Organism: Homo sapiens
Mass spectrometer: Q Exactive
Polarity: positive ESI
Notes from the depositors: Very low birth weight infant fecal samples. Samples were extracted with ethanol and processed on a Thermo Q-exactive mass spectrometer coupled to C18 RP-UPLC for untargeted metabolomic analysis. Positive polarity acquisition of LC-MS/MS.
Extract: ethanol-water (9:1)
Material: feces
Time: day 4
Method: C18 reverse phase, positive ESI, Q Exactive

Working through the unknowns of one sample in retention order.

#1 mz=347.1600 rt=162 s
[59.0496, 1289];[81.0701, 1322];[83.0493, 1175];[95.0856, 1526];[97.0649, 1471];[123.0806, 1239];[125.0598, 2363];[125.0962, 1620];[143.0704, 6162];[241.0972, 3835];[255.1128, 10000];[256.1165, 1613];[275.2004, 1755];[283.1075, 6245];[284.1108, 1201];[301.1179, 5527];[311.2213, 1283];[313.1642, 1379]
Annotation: Best ion formula, uncertain: C18H23N2O5+. This scan alone may not settle the call.
Assigned peaks: 301.1179 = C16H17N2O4+ (loss of C2H6O) | 283.1075 = C16H15N2O3+ (loss of C2H8O2) | 255.1128 = C15H15N2O2+ (loss of C3H8O3) | 241.0972 = C14H13N2O2+ | 143.0704 = C7H11O3+ | 125.0962 = C8H13O+ | 125.0598 = C7H9O2+ | 123.0806 = C8H11O+ | 97.0649 = C6H9O+ | 95.0856 = C7H11+ | 83.0493 = C5H7O+ | 81.0701 = C6H9+ | 59.0496 = C3H7O+

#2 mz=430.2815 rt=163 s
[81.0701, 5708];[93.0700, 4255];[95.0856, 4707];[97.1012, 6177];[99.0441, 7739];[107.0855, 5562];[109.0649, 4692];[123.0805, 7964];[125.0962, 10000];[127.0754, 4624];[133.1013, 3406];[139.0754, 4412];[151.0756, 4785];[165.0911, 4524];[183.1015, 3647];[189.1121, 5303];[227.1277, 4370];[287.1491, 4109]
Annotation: Ion C22H40NO7+, likely [M+NH4]+ of C22H36O7; structure open.
Assigned peaks: 287.1491 = C14H23O6+ | 227.1277 = C12H19O4+ | 189.1121 = C9H17O4+ | 183.1015 = C10H15O3+ | 165.0911 = C10H13O2+ | 151.0756 = C9H11O2+ | 139.0754 = C8H11O2+ | 133.1013 = C10H13+ | 127.0754 = C7H11O2+ | 125.0962 = C8H13O+ | 123.0805 = C8H11O+ | 109.0649 = C7H9O+ | 107.0855 = C8H11+ | 99.0441 = C5H7O2+ | 97.1012 = C7H13+ | 95.0856 = C7H11+ | 93.0700 = C7H9+ | 81.0701 = C6H9+

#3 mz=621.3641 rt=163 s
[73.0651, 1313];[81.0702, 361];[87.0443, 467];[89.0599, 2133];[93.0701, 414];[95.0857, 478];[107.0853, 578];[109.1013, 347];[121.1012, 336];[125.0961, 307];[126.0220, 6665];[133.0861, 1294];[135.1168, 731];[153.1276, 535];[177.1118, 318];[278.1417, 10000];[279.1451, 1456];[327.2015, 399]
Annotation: By mass alone: 135.1168 C10H15+, 107.0853 C8H11+, 89.0599 C4H9O2+. Often a marker: 89.0599 (polyethylene glycol unit); isomers are possible. No confident formula. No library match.

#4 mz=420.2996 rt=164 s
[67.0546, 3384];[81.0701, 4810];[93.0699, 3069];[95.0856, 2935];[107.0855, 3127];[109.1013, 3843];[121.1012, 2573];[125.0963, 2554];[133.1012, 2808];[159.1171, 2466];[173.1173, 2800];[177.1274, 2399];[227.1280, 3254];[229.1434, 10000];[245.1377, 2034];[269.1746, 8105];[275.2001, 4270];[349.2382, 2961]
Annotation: By mass alone: 159.1171 C12H15+, 133.1012 C10H13+, 121.1012 C9H13+, 109.1013 C8H13+, 107.0855 C8H11+, 95.0856 C7H11+, 93.0699 C7H9+, 81.0701 C6H9+, 67.0546 C5H7+. No confident formula. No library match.

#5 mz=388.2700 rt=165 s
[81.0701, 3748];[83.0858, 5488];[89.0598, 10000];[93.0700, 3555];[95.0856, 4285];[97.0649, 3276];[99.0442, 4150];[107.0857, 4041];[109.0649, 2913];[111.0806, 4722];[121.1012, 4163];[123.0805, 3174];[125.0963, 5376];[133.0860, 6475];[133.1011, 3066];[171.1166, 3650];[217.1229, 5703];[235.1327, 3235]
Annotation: Best ion formula, uncertain: C20H38NO6+. Another ion of the same compound would help confirm this.
Assigned peaks: 171.1166 = C13H15+ | 133.1011 = C10H13+ | 133.0860 = C6H13O3+ | 125.0963 = C8H13O+ | 123.0805 = C8H11O+ | 121.1012 = C9H13+ | 111.0806 = C7H11O+ | 109.0649 = C7H9O+ | 107.0857 = C8H11+ | 99.0442 = C5H7O2+ | 97.0649 = C6H9O+ | 95.0856 = C7H11+ | 93.0700 = C7H9+ | 89.0598 = C4H9O2+ | 83.0858 = C6H11+ | 81.0701 = C6H9+

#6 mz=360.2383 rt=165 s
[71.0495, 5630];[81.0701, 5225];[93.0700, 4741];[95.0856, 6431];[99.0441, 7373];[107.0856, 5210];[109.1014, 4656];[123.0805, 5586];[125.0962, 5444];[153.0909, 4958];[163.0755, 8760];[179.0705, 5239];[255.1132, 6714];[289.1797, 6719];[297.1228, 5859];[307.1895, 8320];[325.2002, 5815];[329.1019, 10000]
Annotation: Ion C18H34NO6+, likely [M+NH4]+ of C18H30O6; structure open.
Assigned peaks: 325.2002 = C18H29O5+ (loss of H2O + NH3) | 307.1895 = C18H27O4+ (loss of 2 H2O + NH3) | 289.1797 = C18H25O3+ (loss of H9NO3) | 179.0705 = C10H11O3+ | 163.0755 = C10H11O2+ | 153.0909 = C9H13O2+ | 125.0962 = C8H13O+ | 123.0805 = C8H11O+ | 109.1014 = C8H13+ | 107.0856 = C8H11+ | 99.0441 = C5H7O2+ | 95.0856 = C7H11+ | 93.0700 = C7H9+ | 81.0701 = C6H9+ | 71.0495 = C4H7O+

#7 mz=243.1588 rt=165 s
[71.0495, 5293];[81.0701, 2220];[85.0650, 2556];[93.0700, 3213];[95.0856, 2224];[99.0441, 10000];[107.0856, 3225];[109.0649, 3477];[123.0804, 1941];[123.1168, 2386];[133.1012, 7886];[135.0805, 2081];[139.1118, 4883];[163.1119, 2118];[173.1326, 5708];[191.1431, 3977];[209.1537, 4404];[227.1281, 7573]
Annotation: Ion C13H23O4+, likely [M+H]+ of C13H22O4; structure open.
Assigned peaks: 227.1281 = C12H19O4+ (loss of CH4) | 163.1119 = C11H15O+ (loss of C2H8O3) | 139.1118 = C9H15O+ | 133.1012 = C10H13+ | 123.1168 = C9H15+ | 123.0804 = C8H11O+ | 109.0649 = C7H9O+ | 107.0856 = C8H11+ | 99.0441 = C5H7O2+ | 95.0856 = C7H11+ | 93.0700 = C7H9+ | 85.0650 = C5H9O+ | 81.0701 = C6H9+ | 71.0495 = C4H7O+

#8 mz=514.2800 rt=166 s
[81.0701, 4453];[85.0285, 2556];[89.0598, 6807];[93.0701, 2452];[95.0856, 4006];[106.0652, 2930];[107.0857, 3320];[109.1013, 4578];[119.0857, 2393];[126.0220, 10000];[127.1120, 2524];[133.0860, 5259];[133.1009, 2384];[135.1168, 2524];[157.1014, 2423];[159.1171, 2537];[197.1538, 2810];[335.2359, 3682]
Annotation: Best ion formula, uncertain: C26H44NO7S+. This scan alone may not settle the call.
Assigned peaks: 335.2359 = C24H31O+ | 197.1538 = C12H21O2+ | 159.1171 = C12H15+ | 157.1014 = C12H13+ | 135.1168 = C10H15+ | 133.1009 = C10H13+ | 127.1120 = C8H15O+ | 126.0220 = C2H8NO3S+ | 119.0857 = C9H11+ | 109.1013 = C8H13+ | 107.0857 = C8H11+ | 106.0652 = C7H8N+ | 95.0856 = C7H11+ | 93.0701 = C7H9+ | 85.0285 = C4H5O2+ | 81.0701 = C6H9+

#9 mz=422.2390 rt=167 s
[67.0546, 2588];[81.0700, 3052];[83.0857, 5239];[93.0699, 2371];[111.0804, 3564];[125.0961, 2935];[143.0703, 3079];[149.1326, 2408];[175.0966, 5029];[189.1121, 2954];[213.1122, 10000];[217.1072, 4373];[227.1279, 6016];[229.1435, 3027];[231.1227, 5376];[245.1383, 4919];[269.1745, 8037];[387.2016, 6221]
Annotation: Best ion formula, uncertain: C19H36NO9+.
Assigned peaks: 387.2016 = C19H31O8+ (loss of H2O + NH3) | 269.1745 = C15H25O4+ | 245.1383 = C12H21O5+ | 231.1227 = C11H19O5+ | 229.1435 = C12H21O4+ | 227.1279 = C12H19O4+ | 217.1072 = C10H17O5+ | 213.1122 = C11H17O4+ | 189.1121 = C9H17O4+ | 175.0966 = C8H15O4+ | 149.1326 = C11H17+ | 143.0703 = C7H11O3+ | 125.0961 = C8H13O+ | 111.0804 = C7H11O+ | 93.0699 = C7H9+ | 83.0857 = C6H11+ | 81.0700 = C6H9+ | 67.0546 = C5H7+

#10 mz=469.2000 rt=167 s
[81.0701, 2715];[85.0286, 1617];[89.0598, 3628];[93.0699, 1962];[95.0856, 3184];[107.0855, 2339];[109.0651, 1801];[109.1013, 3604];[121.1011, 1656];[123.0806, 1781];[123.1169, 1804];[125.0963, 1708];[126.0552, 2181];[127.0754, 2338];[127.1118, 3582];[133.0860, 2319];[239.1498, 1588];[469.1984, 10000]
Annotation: By mass alone: 123.1169 C9H15+, 121.1011 C9H13+, 109.1013 C8H13+, 107.0855 C8H11+, 95.0856 C7H11+, 93.0699 C7H9+, 89.0598 C4H9O2+, 85.0286 C4H5O2+, 81.0701 C6H9+. Often a marker: 89.0598 (polyethylene glycol unit); isomers are possible. Candidate ion formulas, none certain: C18H33N2O12+ (score 0.11, explains 100%). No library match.

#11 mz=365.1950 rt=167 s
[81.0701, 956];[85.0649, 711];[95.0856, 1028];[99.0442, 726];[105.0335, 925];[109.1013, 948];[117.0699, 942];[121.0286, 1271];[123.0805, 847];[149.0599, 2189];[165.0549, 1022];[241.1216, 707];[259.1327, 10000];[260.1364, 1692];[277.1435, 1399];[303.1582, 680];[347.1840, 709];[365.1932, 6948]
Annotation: Candidate ion formulas, none certain: C20H29O6+ (score 0.87, explains 90%). Top candidate: [M+H]+ of C20H28O6. Under C20H29O6+: main product ions: 347.1840 C20H27O5+, 303.1582 C18H23O4+, 277.1435 C16H21O4+, 259.1327 C16H19O3+, 165.0549 C9H9O3+, 149.0599 C9H9O2+, 123.0805 C8H11O+, 121.0286 C7H5O2+, 117.0699 C9H9+, 109.1013 C8H13+, 105.0335 C7H5O+, 99.0442 C5H7O2+, 95.0856 C7H11+, 85.0649 C5H9O+, 81.0701 C6H9+. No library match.

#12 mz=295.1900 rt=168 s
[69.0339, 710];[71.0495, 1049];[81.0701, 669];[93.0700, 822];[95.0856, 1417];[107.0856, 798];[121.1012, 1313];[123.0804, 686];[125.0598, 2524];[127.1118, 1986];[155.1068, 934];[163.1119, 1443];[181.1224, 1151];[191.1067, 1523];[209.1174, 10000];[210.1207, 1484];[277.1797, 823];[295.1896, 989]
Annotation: Ion C17H27O4+, likely [M+H]+ of C17H26O4; structure open.
Assigned peaks: 295.1896 = C17H27O4+ (precursor) | 277.1797 = C17H25O3+ (loss of H2O) | 209.1174 = C12H17O3+ (loss of C5H10O) | 191.1067 = C12H15O2+ | 181.1224 = C11H17O2+ | 163.1119 = C11H15O+ | 155.1068 = C9H15O2+ | 127.1118 = C8H15O+ | 125.0598 = C7H9O2+ | 123.0804 = C8H11O+ | 121.1012 = C9H13+ | 107.0856 = C8H11+ | 95.0856 = C7H11+ | 93.0700 = C7H9+ | 81.0701 = C6H9+ | 71.0495 = C4H7O+ | 69.0339 = C4H5O+

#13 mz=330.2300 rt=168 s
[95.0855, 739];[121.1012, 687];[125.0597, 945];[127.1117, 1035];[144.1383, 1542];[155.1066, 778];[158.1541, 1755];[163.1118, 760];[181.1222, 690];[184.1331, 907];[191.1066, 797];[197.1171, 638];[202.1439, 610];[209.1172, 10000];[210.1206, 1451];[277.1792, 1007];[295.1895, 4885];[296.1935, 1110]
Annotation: Ion C17H32NO5+, likely [M+NH4]+ of C17H28O5; structure open. Some main peaks are unassigned, so the spectrum may be mixed.

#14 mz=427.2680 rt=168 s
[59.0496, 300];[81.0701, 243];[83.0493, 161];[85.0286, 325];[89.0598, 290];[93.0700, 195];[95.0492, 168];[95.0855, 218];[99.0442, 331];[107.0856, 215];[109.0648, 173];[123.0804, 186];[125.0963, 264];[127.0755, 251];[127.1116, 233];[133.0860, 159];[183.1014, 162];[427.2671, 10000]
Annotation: A weak lead: MG 18:1;O3, C21H40O7, [M+Na]+. Another ion of the same compound would help confirm this.
Assigned peaks: 427.2671 = C21H40NaO7+ (precursor) | 183.1014 = C10H15O3+ | 133.0860 = C6H13O3+ | 127.1116 = C8H15O+ | 127.0755 = C7H11O2+ | 125.0963 = C8H13O+ | 123.0804 = C8H11O+ | 109.0648 = C7H9O+ | 107.0856 = C8H11+ | 99.0442 = C5H7O2+ | 95.0855 = C7H11+ | 95.0492 = C6H7O+ | 93.0700 = C7H9+ | 89.0598 = C4H9O2+ | 85.0286 = C4H5O2+ | 83.0493 = C5H7O+ | 81.0701 = C6H9+ | 59.0496 = C3H7O+

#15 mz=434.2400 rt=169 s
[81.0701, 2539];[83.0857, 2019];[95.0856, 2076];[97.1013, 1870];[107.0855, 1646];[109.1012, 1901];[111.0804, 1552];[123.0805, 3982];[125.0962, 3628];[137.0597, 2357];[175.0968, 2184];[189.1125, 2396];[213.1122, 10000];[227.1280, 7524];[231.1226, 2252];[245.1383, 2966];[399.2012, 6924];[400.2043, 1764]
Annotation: Best ion formula, uncertain: C20H36NO9+.
Assigned peaks: 399.2012 = C20H31O8+ (loss of H2O + NH3) | 245.1383 = C12H21O5+ | 231.1226 = C11H19O5+ | 227.1280 = C12H19O4+ | 213.1122 = C11H17O4+ | 189.1125 = C9H17O4+ | 175.0968 = C8H15O4+ | 137.0597 = C8H9O2+ | 125.0962 = C8H13O+ | 123.0805 = C8H11O+ | 111.0804 = C7H11O+ | 109.1012 = C8H13+ | 107.0855 = C8H11+ | 97.1013 = C7H13+ | 95.0856 = C7H11+ | 83.0857 = C6H11+ | 81.0701 = C6H9+
